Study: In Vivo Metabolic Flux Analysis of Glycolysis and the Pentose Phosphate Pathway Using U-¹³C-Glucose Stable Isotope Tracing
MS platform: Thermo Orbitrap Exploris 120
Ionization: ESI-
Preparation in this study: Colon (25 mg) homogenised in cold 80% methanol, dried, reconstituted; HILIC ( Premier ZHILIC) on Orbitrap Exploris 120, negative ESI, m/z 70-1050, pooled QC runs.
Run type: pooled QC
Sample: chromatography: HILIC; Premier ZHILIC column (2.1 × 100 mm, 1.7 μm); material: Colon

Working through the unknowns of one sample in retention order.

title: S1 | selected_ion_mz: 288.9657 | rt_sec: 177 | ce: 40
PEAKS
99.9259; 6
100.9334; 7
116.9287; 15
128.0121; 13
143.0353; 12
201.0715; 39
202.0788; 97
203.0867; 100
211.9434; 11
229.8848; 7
Unassigned.

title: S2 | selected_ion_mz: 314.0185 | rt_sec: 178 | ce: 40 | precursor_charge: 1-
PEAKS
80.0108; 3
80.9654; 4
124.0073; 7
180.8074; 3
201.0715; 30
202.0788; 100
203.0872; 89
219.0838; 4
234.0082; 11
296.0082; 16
Probably not a sample metabolite as such: calcium adduct ion, CaC10H12NO8-. Estimated probability 0.71.

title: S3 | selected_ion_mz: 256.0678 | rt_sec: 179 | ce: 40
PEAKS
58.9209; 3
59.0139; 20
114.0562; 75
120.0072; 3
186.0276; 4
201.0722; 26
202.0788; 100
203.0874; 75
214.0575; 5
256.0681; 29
Low-mass fragments fit 59.0139 C2H3O2-.

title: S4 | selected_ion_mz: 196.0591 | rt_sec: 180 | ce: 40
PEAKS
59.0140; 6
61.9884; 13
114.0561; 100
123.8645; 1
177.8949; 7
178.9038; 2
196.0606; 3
Tentative composition C7H11NNaO4-. Another ion of the same compound would help confirm this. Estimated probability 0.86.
Peaks:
196.0606 = C7H11NNaO4- (precursor)
114.0561 = C5H8NO2- (loss of C2H3NaO2)
59.0140 = C2H3O2- (loss of C5H8NNaO2)

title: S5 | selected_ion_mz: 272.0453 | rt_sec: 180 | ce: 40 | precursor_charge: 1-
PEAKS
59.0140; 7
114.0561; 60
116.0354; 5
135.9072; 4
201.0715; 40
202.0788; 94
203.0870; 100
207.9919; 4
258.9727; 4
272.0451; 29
Low-mass fragments fit 114.0561 C5H8NO2-, 59.0140 C2H3O2-.

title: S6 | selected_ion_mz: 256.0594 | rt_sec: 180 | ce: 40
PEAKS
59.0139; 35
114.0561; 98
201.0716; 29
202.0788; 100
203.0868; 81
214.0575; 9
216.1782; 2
Low-mass fragments fit 114.0561 C5H8NO2-, 59.0139 C2H3O2-. The spectrum may be mixed.

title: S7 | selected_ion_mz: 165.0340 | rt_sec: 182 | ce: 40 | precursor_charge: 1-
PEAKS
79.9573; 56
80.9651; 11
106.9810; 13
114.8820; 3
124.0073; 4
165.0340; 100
Reads as inorganic or metal-containing ion. Estimated probability 0.80.

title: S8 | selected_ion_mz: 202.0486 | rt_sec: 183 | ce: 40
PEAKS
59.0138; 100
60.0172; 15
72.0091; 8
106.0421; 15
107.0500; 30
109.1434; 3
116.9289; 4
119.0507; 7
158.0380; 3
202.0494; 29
[M+Na-2H]- of C9H11NO3; best candidate, uncertain: Tyrosine, NC(Cc1ccc(O)cc1)C(=O)O. Another ion of the same compound would help confirm this. Estimated probability 0.67. The spectrum may be mixed.
Peaks:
202.0494 = C9H9NNaO3- (precursor)
119.0507 = C8H7O- (loss of CH2NNaO2)
107.0500 = C7H7O- (loss of C2H2NNaO2)
106.0421 = C7H6O-•
72.0091 = C2H2NO2- (loss of C7H7NaO)
59.0138 = C2H3O2- (loss of C7H6NNaO)

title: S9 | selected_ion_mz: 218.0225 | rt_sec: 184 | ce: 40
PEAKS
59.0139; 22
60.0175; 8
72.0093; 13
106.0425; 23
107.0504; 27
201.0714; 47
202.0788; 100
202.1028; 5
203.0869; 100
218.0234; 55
Low-mass fragments fit 107.0504 C7H7O-, 72.0093 C2H2NO2-, 59.0139 C2H3O2-.

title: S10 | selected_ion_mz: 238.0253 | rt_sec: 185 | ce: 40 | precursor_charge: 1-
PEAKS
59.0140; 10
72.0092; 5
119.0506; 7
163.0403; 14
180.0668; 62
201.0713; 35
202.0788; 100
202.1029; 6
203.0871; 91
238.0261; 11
Low-mass fragments fit 72.0092 C2H2NO2-, 59.0140 C2H3O2-.

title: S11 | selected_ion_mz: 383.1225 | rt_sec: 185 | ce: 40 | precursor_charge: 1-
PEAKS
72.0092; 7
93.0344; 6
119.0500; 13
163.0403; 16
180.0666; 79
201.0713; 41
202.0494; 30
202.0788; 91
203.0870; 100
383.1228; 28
Low-mass fragments fit 119.0500 C8H7O-, 93.0344 C6H5O-, 72.0092 C2H2NO2-. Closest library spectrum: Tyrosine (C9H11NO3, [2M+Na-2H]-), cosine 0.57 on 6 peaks; too weak to name it.

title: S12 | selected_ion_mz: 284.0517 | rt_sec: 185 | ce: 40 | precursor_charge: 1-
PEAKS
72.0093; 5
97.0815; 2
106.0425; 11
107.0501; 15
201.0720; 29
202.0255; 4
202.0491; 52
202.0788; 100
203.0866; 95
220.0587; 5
Low-mass fragments fit 72.0093 C2H2NO2-.

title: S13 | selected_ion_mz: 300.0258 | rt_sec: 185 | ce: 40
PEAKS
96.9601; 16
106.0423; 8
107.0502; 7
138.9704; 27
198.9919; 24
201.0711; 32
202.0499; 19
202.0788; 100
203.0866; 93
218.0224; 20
Low-mass fragments fit 107.0502 C7H7O-. Candidate ion formulas, none certain: C16H11ClNOS- (score 0.71, explains 54%). The first would be C16H12ClNOS as [M-H]-. The spectrum may be mixed.

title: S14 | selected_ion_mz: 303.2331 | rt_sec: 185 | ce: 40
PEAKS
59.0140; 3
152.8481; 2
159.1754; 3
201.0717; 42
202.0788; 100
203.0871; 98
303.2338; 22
Tentative composition C20H31O2-. Some main peaks are unassigned, so the spectrum may be mixed.

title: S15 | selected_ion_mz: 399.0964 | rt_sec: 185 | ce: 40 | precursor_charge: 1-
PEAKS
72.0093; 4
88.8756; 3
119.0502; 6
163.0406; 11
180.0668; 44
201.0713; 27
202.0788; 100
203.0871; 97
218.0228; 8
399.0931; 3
Candidate ion formulas, none certain: C17H20ClN2O7- (score 0.39, explains 88%).

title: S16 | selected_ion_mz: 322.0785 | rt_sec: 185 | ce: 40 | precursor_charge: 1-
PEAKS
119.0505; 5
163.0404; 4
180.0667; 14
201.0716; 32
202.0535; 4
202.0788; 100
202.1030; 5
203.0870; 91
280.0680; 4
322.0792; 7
Candidate ion formulas, none certain: C14H17N3O2PS- (score 0.16, explains 79%).

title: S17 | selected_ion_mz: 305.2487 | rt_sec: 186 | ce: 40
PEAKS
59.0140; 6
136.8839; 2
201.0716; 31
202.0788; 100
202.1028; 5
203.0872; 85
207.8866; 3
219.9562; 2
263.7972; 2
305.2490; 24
C20H33O2-; most likely C20H34O2 as [M-H]-. No structure assigned. Some main peaks are unassigned, so the spectrum may be mixed.

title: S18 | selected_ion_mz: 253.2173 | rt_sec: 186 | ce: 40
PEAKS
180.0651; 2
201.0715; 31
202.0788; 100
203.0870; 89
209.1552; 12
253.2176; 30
C16H29O2-; most likely C16H30O2 as [M-H]-. No structure assigned. Some main peaks are unassigned, so the spectrum may be mixed. The spectrum may be mixed.

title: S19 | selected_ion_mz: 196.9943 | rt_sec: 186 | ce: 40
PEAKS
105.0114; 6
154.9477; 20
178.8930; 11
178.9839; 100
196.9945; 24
Reads as inorganic or metal-containing ion. A better scan would help confirm this. Estimated probability 0.78. The spectrum may be mixed.

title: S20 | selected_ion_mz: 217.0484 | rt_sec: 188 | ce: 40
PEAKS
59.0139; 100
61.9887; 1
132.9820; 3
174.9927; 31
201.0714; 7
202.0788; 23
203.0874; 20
Tentatively Mannitol, OCC(O)C(O)C(O)C(O)CO or a related isomer (C6H14O6, [M+Cl]-). Estimated probability 0.55. The spectrum may be mixed.
Peaks:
59.0139 = C2H3O2- (loss of C4H11ClO4)
Candidates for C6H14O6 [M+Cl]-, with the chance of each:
0.22 Mannitol, OCC(O)C(O)C(O)C(O)CO
0.78 not listed

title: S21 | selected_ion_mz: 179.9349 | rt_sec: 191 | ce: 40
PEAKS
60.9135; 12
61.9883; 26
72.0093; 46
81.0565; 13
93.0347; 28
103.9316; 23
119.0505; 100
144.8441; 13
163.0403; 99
Unassigned. The spectrum may be mixed.

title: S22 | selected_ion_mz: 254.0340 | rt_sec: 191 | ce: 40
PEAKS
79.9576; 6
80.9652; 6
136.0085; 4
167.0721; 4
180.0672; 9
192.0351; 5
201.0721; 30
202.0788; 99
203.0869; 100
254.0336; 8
Ion formula C7H12NO7S-; adduct and structure open. Another ion of the same compound would help confirm this. Some main peaks are unassigned, so the spectrum may be mixed. The spectrum may be mixed.

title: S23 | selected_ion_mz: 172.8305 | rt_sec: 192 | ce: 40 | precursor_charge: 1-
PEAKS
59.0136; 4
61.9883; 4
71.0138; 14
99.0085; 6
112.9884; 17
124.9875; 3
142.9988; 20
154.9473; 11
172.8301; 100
Unassigned.

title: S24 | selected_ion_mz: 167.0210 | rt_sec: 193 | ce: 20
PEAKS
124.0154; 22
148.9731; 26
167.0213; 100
C5H3N4O3-; most likely C5H4N4O3 as [M-H]-. No structure assigned. The spectrum may be mixed.

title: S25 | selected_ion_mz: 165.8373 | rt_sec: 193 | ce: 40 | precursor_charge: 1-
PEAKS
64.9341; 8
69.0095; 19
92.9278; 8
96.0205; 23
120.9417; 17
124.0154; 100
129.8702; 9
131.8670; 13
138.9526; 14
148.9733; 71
Not annotated.

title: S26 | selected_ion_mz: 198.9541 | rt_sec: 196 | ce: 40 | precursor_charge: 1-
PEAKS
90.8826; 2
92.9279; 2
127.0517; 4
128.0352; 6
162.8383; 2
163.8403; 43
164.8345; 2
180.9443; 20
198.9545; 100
Reads as inorganic or metal-containing ion. Estimated probability 0.80.

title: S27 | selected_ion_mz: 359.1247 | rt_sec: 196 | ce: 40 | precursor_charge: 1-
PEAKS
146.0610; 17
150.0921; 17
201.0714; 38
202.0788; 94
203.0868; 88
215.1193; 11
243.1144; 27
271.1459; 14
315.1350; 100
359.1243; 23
Mass differences fit CO2 to 315.1350. Candidate ion formulas, none certain: C18H19N2O6- (score 0.88, explains 90%). The first would be C18H20N2O6 as [M-H]-. Assuming C18H19N2O6-: fragment formulas: 315.1350 C17H19N2O4-, 271.1459 C16H19N2O2-, 243.1144 C14H15N2O2-, 215.1193 C13H15N2O-, 150.0921 C9H12NO-, 146.0610 C9H8NO-.

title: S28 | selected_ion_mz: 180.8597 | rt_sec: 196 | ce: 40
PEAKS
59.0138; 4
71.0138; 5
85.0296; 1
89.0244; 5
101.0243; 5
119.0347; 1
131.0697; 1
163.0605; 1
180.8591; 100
No confident match or formula.

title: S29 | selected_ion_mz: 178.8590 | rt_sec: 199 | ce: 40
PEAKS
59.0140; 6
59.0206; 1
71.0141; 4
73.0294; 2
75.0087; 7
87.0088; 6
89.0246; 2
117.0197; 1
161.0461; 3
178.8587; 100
Unassigned.

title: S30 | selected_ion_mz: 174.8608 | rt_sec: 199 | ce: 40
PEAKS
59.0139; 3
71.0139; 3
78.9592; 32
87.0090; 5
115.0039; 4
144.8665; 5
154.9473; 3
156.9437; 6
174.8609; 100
Unknown.

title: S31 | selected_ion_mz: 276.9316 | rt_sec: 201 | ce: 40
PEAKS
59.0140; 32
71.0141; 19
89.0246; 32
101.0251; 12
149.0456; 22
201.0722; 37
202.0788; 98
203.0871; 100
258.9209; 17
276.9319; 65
Mass differences fit H2O to 258.9209. Low-mass fragments fit 71.0141 C3H3O2-, 59.0140 C2H3O2-.

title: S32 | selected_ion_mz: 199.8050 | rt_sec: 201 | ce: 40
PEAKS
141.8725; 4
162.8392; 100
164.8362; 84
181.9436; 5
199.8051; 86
Reads as inorganic or metal-containing ion. Estimated probability 0.65.

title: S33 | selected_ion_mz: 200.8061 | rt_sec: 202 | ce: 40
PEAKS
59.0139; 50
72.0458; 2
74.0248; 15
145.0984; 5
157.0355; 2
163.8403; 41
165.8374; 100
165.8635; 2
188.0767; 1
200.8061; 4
Reads as inorganic or metal-containing ion. Estimated probability 0.80. The spectrum may be mixed.

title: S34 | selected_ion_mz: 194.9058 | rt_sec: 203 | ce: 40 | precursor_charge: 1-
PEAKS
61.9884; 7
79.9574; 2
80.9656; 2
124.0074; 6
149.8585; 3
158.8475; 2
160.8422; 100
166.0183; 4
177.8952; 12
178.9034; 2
Reads as inorganic or metal-containing ion. Estimated probability 0.80.
